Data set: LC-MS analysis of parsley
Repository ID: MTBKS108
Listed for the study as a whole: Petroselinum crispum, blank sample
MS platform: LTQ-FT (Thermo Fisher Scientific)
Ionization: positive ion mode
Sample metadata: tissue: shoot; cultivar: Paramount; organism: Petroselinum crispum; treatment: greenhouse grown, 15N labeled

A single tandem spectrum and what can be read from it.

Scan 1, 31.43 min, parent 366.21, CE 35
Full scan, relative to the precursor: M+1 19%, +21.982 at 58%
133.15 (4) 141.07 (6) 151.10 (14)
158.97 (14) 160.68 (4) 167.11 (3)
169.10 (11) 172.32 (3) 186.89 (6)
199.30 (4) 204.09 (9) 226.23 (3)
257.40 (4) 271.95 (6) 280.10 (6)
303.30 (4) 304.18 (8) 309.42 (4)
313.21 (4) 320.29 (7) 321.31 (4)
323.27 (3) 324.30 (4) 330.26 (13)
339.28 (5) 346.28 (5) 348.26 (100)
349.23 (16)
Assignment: Best ion formula, uncertain: C17H28N5O4+. The call may need more than this one scan.
